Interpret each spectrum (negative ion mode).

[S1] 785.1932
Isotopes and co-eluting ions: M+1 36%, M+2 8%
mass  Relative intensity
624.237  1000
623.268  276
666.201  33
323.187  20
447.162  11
Composition C37H37O19-; not identified further. A better scan would help confirm this. Some main peaks are unassigned, so the spectrum may be mixed. RT 2693 s. CE 35.

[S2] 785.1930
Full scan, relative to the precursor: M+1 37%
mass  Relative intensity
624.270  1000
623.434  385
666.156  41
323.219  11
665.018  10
Composition C37H37O19-; not identified further. A better scan would help confirm this. Some main peaks are unassigned, so the spectrum may be mixed. RT 2694 s. CE 35.

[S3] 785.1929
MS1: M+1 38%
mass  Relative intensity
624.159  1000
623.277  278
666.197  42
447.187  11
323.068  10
Composition C37H37O19-; not identified further. A better scan would help confirm this. RT 2697 s. CE 35.

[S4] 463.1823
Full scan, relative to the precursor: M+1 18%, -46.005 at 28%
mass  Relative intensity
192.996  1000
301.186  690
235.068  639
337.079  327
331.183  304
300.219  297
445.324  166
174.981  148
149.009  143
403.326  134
Ion formula probably C20H31O12-. A better scan would help confirm this. Some main peaks are unassigned, so the spectrum may be mixed. RT 2701 s. CE 35.

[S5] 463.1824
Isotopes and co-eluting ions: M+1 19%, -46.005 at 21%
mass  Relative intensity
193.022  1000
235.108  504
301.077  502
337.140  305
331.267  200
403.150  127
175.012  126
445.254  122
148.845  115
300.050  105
Ion formula probably C20H31O12-. A better scan would help confirm this. Some main peaks are unassigned, so the spectrum may be mixed. RT 2703 s. CE 35.

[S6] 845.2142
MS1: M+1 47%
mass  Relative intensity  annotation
683.128  1000  C32H27O17-
826.413  13
Ion formula probably C39H41O21-. (p = 0.80). RT 2713 s. CE 35.

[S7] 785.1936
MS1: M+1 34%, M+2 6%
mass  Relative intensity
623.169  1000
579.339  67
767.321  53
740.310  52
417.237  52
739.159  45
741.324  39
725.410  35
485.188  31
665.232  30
Ion formula probably C37H37O19-. Some main peaks are unassigned, so the spectrum may be mixed. RT 2714 s. CE 35.

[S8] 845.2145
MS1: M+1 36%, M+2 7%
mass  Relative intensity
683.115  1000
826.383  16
Ion formula probably C39H41O21-. A better scan would help confirm this. RT 2714 s. CE 35.

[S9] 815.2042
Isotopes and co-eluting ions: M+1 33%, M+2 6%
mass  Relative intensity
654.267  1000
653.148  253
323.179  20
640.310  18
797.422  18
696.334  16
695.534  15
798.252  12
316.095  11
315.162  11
Composition C38H39O20-; not identified further. A better scan would help confirm this. Some main peaks are unassigned, so the spectrum may be mixed. RT 2715 s. CE 35.

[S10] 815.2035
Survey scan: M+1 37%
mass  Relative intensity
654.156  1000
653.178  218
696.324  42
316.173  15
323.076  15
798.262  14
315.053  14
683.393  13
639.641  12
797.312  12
Composition C38H39O20-; not identified further. A better scan would help confirm this. RT 2717 s. CE 35.

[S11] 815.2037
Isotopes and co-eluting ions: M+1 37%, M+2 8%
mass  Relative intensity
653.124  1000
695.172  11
Composition C38H39O20-; not identified further. A better scan would help confirm this. RT 2718 s. CE 35.

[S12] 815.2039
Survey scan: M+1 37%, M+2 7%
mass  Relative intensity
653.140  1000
Composition C38H39O20-; not identified further. A better scan would help confirm this. RT 2722 s. CE 35.

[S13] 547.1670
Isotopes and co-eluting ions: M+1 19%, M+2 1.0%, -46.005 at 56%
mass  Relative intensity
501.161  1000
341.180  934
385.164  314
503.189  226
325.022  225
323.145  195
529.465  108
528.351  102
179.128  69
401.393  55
Ion formula probably C23H31O15-. RT 2723 s. CE 35.

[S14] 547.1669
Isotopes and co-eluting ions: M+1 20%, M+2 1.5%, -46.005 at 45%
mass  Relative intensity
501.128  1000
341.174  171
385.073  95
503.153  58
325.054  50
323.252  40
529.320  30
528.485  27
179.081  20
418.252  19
Ion formula probably C23H31O15-. A better scan would help confirm this. RT 2726 s. CE 35.

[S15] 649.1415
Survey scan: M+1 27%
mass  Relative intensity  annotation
269.046  1000  C15H9O5-
630.334  23
379.184  22
631.357  12
Ion formula probably C29H29O17-. (p = 0.54). RT 2728 s. CE 35.
Possible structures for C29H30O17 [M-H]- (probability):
- 0.26 Malonylapiin, O=C(O)CC(=O)OCC1OC(Oc2cc(O)c3c(=O)cc(-c4ccc(O)cc4)oc3c2)C(OC2OCC(O)(CO)C2O)C(O)C1O
- 0.05 Apigenin 7-O-(6''-malonyl-apiosyl-glucoside), O=C(O)CC(=O)OCC1OC(OCC2OC(Oc3cc(O)c4c(=O)cc(-c5ccc(O)cc5)oc4c3)C(O)C(O)C2O)C(O)C1O
- 0.69 not listed

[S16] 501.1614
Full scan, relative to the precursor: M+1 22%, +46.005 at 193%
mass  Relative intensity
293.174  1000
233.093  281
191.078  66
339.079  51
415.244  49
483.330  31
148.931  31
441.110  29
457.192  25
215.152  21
Ion formula probably C22H29O13-. Another ion of the same compound would help confirm this. RT 2728 s. CE 35.

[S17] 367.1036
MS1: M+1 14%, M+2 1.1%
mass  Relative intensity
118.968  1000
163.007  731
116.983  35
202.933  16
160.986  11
Ion formula probably C17H19O9-. Some main peaks are unassigned, so the spectrum may be mixed. RT 2735 s. CE 35.

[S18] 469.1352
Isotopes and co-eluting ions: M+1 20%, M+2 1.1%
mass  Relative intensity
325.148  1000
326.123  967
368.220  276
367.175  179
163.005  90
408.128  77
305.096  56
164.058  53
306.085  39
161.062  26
Composition C21H25O12-; not identified further. A better scan would help confirm this. RT 2744 s. CE 35.

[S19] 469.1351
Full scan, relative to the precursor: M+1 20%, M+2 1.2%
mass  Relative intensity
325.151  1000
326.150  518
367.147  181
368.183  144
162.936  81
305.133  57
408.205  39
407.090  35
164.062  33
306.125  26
Composition C21H25O12-; not identified further. A better scan would help confirm this. Some main peaks are unassigned, so the spectrum may be mixed. RT 2746 s. CE 35.

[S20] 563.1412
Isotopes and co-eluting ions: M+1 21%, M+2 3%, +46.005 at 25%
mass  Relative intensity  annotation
269.068  1000  C12H13O7-
431.193  189
311.130  35
443.113  34
413.124  17
Composition C26H27O14-; not identified further. A better scan would help confirm this. (p = 0.95). RT 2751 s. CE 35.
Possible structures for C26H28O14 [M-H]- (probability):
- 0.21 Apiin, O=c1cc(-c2ccc(O)cc2)oc2cc(OC3OC(CO)C(O)C(O)C3OC3OCC(O)(CO)C3O)cc(O)c12
- 0.05 O=c1cc(-c2ccc(O)cc2)oc2cc(OC3OC(CO)C(OC4OCC(O)(CO)C4O)C(O)C3O)cc(O)c12
- 0.03 O=c1cc(-c2ccc(OC3OC(CO)C(OC4OC(CO)C(O)C4O)C(O)C3O)cc2)oc2cc(O)cc(O)c12
- 0.03 O=c1cc(OC2OC(CO)C(O)C(O)C2OC2OCC(O)(CO)C2O)cc2oc(-c3ccc(O)cc3)cc(O)c1-2
- 0.03 O=c1cc(-c2ccc(O)cc2)oc2cc(OC3OC(CO)C(O)C(O)C3OC3OCC(O)C(O)C3O)cc(O)c12
- 0.65 not listed

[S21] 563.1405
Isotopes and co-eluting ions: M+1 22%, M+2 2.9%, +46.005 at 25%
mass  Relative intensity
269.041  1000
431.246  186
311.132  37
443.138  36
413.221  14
Ion formula probably C26H27O14-. A better scan would help confirm this. RT 2752 s. CE 35.

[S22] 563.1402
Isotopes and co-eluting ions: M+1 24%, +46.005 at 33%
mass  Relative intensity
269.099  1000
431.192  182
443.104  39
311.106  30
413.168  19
Ion formula probably C26H27O14-. A better scan would help confirm this. RT 2754 s. CE 35.

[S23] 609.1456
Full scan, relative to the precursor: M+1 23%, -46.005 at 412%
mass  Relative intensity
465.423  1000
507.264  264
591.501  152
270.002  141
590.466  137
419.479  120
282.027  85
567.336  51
Ion formula probably C27H29O16-. Some main peaks are unassigned, so the spectrum may be mixed. RT 2757 s. CE 35.

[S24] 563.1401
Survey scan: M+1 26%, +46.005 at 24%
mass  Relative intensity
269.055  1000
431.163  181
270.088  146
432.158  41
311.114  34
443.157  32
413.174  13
Composition C26H27O14-; not identified further. A better scan would help confirm this. Some main peaks are unassigned, so the spectrum may be mixed. RT 2757 s. CE 35.

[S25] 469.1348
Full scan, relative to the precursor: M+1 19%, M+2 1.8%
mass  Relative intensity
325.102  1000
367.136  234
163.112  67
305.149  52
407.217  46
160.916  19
Composition C21H25O12-; not identified further. A better scan would help confirm this. Some main peaks are unassigned, so the spectrum may be mixed. RT 2759 s. CE 35.

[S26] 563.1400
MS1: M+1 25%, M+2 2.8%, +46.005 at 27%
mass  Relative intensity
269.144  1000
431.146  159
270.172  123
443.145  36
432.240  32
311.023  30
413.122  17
Ion formula probably C26H27O14-. A better scan would help confirm this. Some main peaks are unassigned, so the spectrum may be mixed. RT 2760 s. CE 35.

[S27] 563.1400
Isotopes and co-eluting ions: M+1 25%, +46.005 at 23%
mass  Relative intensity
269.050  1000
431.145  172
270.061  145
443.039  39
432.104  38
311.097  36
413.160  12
Composition C26H27O14-; not identified further. A better scan would help confirm this. RT 2761 s. CE 35.

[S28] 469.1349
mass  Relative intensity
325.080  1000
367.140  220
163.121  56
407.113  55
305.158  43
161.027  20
Composition C21H25O12-; not identified further. A better scan would help confirm this. RT 2762 s. CE 35.

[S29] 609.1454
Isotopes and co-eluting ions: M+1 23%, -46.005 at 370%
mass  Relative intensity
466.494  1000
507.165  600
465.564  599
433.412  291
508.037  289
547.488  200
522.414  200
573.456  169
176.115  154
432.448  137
Ion formula probably C27H29O16-. A better scan would help confirm this. Some main peaks are unassigned, so the spectrum may be mixed. RT 2769 s. CE 35.

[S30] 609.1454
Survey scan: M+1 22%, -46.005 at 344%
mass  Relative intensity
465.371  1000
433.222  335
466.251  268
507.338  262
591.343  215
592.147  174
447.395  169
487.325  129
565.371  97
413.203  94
Ion formula probably C27H29O16-. A better scan would help confirm this. Some main peaks are unassigned, so the spectrum may be mixed. RT 2772 s. CE 35.

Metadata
Listed for the study as a whole: Petroselinum crispum, blank sample
MS platform: LTQ-FT (Thermo Fisher Scientific)
This injection: cultivar: Paramount; organism: Petroselinum crispum; tissue: shoot; treatment: greenhouse grown, 34S labeled
Dataset: LC-MS analysis of parsley
